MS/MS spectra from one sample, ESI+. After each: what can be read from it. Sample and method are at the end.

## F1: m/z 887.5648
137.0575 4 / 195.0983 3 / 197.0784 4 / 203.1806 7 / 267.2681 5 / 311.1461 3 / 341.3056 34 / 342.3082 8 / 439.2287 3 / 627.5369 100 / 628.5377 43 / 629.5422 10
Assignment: Ion formula probably C47H84O13P+. This ion alone may not settle the call. RT 8.1 min.

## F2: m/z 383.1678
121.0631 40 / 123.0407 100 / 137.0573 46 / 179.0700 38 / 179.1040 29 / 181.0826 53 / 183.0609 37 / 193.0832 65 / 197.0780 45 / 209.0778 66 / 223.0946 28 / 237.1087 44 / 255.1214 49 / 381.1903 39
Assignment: Ion C17H28NaO8+, likely [M+Na]+ of C17H28O8; structure open. RT 9.7 min.
Assigned peaks: 121.0631 C6H10NaO+ | 137.0573 C6H10NaO2+ | 179.0700 C10H11O3+ | 179.1040 C9H16NaO2+ | 181.0826 C8H14NaO3+ | 193.0832 C9H14NaO3+ (C8H14O5 lost) | 197.0780 C8H14NaO4+ (C9H14O4 lost) | 209.0778 C9H14NaO4+ (C8H14O4 lost) | 223.0946 C10H16NaO4+ (C7H12O4 lost) | 237.1087 C11H18NaO4+ (C6H10O4 lost) | 255.1214 C13H19O5+ (C4H9NaO3 lost)

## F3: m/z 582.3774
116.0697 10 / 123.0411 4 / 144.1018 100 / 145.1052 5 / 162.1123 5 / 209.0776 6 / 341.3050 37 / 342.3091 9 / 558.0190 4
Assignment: By mass alone: 162.1123 C7H16NO3+, 144.1018 C7H14NO2+. RT 8.1 min.

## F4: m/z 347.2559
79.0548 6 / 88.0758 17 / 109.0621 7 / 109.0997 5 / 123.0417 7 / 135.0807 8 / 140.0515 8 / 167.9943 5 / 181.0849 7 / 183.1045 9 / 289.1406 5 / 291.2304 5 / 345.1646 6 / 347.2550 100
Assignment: Ion formula probably C20H36NaO3+. This ion alone may not settle the call. RT 8.7 min.

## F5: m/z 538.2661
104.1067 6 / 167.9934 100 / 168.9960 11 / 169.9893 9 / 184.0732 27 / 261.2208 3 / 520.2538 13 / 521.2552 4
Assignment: Mass differences fit H2O to 520.2538. By mass alone: 104.1067 C5H14NO+. RT 7.9 min.

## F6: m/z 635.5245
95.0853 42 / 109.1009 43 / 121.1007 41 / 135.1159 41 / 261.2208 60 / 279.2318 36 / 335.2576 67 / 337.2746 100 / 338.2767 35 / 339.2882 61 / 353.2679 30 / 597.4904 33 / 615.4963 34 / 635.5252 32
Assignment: Ion formula probably C39H71O6+. RT 10.3 min.
Assigned peaks: 95.0853 C7H11+ | 109.1009 C8H13+ | 121.1007 C9H13+ | 135.1159 C10H15+ | 261.2208 C18H29O+ | 279.2318 C18H31O2+ | 335.2576 C21H35O3+ | 339.2882 C21H39O3+ | 353.2679 C21H37O4+ | 635.5252 precursor

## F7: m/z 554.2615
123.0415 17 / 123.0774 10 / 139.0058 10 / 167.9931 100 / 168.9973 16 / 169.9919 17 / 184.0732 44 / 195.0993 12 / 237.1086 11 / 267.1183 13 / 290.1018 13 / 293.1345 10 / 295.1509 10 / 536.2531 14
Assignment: Unknown. RT 6.7 min.

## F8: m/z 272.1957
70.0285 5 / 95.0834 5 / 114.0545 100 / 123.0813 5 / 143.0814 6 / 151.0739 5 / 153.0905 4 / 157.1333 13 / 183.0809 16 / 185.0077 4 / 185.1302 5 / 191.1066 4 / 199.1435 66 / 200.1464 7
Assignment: By mass alone: 157.1333 C8H17N2O+, 143.0814 C6H11N2O2+, 114.0545 C5H8NO2+. RT 4.1 min.

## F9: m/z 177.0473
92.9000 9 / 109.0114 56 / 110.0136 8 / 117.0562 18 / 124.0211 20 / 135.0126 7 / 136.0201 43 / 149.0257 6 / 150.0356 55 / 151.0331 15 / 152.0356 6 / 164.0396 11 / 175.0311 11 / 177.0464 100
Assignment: Mass differences fit HCN to 150.0356. RT 4.7 min.

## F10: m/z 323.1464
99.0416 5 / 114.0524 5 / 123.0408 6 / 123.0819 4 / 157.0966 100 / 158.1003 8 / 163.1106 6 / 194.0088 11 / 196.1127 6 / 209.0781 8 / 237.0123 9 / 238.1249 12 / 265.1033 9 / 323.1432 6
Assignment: Ion formula probably C15H24NaO6+. This spectrum alone may not be enough to confirm it. Much of the strong signal is not assigned to this ion. RT 4.9 min.

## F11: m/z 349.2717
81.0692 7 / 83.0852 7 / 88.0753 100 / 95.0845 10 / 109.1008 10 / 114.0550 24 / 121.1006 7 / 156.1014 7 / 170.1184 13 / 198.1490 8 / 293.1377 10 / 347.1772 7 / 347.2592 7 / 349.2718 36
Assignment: Ion formula probably C20H38NaO3+. This ion alone may not settle the call. Much of the strong signal is not assigned to this ion. RT 9.0 min.

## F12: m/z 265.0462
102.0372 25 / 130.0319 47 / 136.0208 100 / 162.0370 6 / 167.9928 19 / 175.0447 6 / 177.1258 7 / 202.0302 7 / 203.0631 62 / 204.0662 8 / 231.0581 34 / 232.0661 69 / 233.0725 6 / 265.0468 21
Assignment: Mass differences fit H2S to 231.0581. Ranked ion formulas (unconfirmed): C12H13N2OS2+ (76% of fragment height). If right, neutral C12H12N2OS2, [M+H]+. If C12H13N2OS2+: fragments: 231.0581 C12H11N2OS+, 203.0631 C11H11N2S+, 167.9928 C7H6NS2+, 162.0370 C9H8NS+, 136.0208 C7H6NS+, 130.0319 C5H8NOS+, 102.0372 C4H8NS+. RT 5.0 min.

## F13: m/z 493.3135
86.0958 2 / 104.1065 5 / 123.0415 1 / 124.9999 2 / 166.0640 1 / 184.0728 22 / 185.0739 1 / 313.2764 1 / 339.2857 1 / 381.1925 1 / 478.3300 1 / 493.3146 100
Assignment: By mass alone: 104.1065 C5H14NO+, 86.0958 C5H12N+. Commonly read as 104.1065 (choline), though other structures fit. RT 7.2 min.

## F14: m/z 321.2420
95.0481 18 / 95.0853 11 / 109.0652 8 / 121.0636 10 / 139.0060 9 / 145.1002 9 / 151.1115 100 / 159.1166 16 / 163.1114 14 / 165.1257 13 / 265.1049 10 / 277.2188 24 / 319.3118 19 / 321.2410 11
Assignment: Ion formula probably C20H33O3+. RT 7.9 min.
Assigned peaks: 95.0481 C6H7O+ | 95.0853 C7H11+ | 109.0652 C7H9O+ | 121.0636 C8H9O+ | 145.1002 C11H13+ (C9H20O3 lost) | 151.1115 C10H15O+ (C10H18O2 lost) | 159.1166 C12H15+ (C8H18O3 lost) | 163.1114 C11H15O+ (C9H18O2 lost) | 321.2410 precursor

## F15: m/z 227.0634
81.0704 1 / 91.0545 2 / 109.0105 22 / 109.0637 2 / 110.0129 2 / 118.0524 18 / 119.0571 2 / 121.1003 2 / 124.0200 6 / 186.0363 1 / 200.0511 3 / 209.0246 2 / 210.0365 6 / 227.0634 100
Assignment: Ion C13H11N2S+, likely [M+H]+ of C13H10N2S; structure open. RT 5.6 min.
Assigned peaks: 91.0545 C7H7+ (C6H4N2S lost) | 109.0105 C6H5S+ (C7H6N2 lost) | 118.0524 C7H6N2+• | 186.0363 C11H8NS+ (C2H3N lost) | 210.0365 C13H8NS+ (NH3 lost) | 227.0634 precursor
Chance of each structure for C13H10N2S [M+H]+: 4-(1,3-benzothiazol-2-yl)aniline, Nc1ccc(-c2nc3ccccc3s2)cc1 0.31 | none of these 0.69

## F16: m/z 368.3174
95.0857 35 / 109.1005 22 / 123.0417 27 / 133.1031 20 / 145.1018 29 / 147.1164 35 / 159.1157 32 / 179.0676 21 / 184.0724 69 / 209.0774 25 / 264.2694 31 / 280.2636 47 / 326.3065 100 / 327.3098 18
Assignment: Mass differences fit C2H2O to 326.3065. By mass alone: 147.1164 C11H15+, 109.1005 C8H13+, 95.0857 C7H11+. RT 9.2 min.

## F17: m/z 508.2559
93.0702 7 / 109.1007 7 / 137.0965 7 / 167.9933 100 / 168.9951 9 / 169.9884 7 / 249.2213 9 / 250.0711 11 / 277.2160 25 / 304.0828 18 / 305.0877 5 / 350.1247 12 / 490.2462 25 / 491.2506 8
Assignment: Ion formula probably C27H42NO4S2+. RT 8.7 min.
Assigned peaks: 93.0702 C7H9+ | 109.1007 C8H13+ | 137.0965 C9H13O+ | 167.9933 C7H6NS2+ | 249.2213 C17H29O+ | 250.0711 C13H16NS2+ | 277.2160 C18H29O2+ | 304.0828 C16H18NOS2+ | 350.1247 C18H24NO2S2+ (C9H18O2 lost)

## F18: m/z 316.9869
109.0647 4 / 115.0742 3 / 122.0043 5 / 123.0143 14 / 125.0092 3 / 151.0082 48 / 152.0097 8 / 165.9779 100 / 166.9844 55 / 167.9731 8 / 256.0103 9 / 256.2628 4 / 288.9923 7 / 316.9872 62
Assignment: Ion C14H9N2OS3+, likely [M+H]+ of C14H8N2OS3; structure open. RT 6.2 min.
Assigned peaks: 123.0143 C6H5NS+• | 151.0082 C7H5NOS+• | 165.9779 C7H4NS2+ (C7H5NOS lost) | 288.9923 C13H9N2S3+ (CO lost) | 316.9872 precursor
Chance of each structure for C14H8N2OS3 [M+H]+: O=c1sc2ccccc2n1Sc1nc2ccccc2s1 (in silico) 0.10 | O=c1sc2ccccc2n1N=c1sc2ccccc2s1 (in silico) 0.05 | 2-(1,3-benzothiazol-2-yldisulfanyl)-1,3-benzoxazole, c1ccc2oc(SSc3nc4ccccc4s3)nc2c1 0.03 | none of these 0.82

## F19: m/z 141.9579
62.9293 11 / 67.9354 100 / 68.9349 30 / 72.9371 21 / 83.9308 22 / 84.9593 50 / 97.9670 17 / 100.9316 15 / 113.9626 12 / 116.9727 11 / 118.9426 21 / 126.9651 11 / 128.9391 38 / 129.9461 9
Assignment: Likely inorganic or metal-containing ion. RT 13.4 min.

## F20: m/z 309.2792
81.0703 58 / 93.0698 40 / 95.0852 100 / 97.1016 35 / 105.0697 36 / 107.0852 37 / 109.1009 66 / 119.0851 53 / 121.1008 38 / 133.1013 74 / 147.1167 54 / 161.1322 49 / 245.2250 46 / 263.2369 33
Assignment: Ion C20H37O2+, likely [M+H]+ of C20H36O2; structure open. Likely class: Fatty Acyls. RT 9.7 min.
Assigned peaks: 81.0703 C6H9+ | 93.0698 C7H9+ | 95.0852 C7H11+ | 97.1016 C7H13+ | 105.0697 C8H9+ | 107.0852 C8H11+ | 109.1009 C8H13+ | 119.0851 C9H11+ (C11H26O2 lost) | 121.1008 C9H13+ (C11H24O2 lost) | 133.1013 C10H13+ (C10H24O2 lost) | 147.1167 C11H15+ (C9H22O2 lost) | 161.1322 C12H17+ (C8H20O2 lost) | 245.2250 C18H29+ (C2H8O2 lost) | 263.2369 C18H31O+ (C2H6O lost)

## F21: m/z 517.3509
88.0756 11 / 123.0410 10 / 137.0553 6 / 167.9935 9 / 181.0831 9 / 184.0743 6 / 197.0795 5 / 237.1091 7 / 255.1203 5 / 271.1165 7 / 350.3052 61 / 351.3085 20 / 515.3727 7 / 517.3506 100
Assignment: By mass alone: 88.0756 C4H10NO+. RT 9.1 min.

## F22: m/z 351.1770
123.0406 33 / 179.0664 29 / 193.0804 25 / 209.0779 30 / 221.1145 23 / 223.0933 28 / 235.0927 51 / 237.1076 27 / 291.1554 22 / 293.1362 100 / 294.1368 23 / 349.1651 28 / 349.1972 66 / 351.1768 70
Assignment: Ion C17H28NaO6+, likely [M+Na]+ of C17H28O6; structure open. RT 12.7 min.
Assigned peaks: 209.0779 C9H14NaO4+ (C8H14O2 lost) | 221.1145 C11H18NaO3+ (C6H10O3 lost) | 223.0933 C10H16NaO4+ (C7H12O2 lost) | 235.0927 C11H16NaO4+ (C6H12O2 lost) | 291.1554 C15H24NaO4+ (C2H4O2 lost) | 293.1362 C14H22NaO5+ (C3H6O lost) | 351.1768 precursor

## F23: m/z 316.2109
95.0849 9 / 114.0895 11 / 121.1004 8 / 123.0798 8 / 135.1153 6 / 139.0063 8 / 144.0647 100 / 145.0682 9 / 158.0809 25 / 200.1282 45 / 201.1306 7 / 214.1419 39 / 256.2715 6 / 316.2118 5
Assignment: Ion formula probably C16H30NO5+. RT 6.4 min.
Assigned peaks: 95.0849 C7H11+ | 121.1004 C9H13+ (C7H17NO5 lost) | 123.0798 C8H11O+ (C8H19NO4 lost) | 144.0647 C6H10NO3+ (C10H20O2 lost) | 158.0809 C7H12NO3+ (C9H18O2 lost) | 200.1282 C10H18NO3+ (C6H12O2 lost) | 316.2118 precursor

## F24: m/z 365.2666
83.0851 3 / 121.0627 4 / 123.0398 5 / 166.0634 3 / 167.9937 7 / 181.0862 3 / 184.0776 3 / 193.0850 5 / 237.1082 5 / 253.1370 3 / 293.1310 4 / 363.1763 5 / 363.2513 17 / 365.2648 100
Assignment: Ion formula C20H38NaO4+; adduct and structure open. This ion alone may not settle the call. RT 7.5 min.

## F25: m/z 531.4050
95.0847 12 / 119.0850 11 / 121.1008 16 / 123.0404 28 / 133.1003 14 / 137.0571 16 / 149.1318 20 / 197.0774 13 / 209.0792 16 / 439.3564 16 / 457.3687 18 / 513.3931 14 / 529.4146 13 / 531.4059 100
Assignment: Ion formula C33H55O5+; adduct and structure open. RT 9.9 min.

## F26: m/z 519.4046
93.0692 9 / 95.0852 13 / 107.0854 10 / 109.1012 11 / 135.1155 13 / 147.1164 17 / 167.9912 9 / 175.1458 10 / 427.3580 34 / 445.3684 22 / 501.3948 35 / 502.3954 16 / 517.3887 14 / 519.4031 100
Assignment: Ion formula C32H55O5+; adduct and structure open. RT 9.2 min.
Assigned peaks: 93.0692 C7H9+ | 95.0852 C7H11+ | 107.0854 C8H11+ | 109.1012 C8H13+ | 147.1164 C11H15+ | 445.3684 C29H49O3+ (C3H6O2 lost) | 501.3948 C32H53O4+ (H2O lost) | 519.4031 precursor

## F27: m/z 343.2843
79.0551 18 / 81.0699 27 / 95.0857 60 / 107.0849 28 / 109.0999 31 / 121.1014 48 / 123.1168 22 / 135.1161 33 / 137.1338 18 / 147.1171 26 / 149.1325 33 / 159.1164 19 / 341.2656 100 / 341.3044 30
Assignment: Ion formula C20H39O4+; adduct and structure open. RT 7.5 min.
Assigned peaks: 81.0699 C6H9+ | 95.0857 C7H11+ | 107.0849 C8H11+ | 121.1014 C9H13+ | 123.1168 C9H15+ | 135.1161 C10H15+ | 147.1171 C11H15+ (C9H24O4 lost) | 149.1325 C11H17+ (C9H22O4 lost) | 159.1164 C12H15+ (C8H24O4 lost)

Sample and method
Source given for the study: food metagenome
Acquired on: maXis
Sample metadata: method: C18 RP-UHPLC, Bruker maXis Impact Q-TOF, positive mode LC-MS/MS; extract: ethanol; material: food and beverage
Dataset: Global Foodomics dataset 3500
Keywords: food
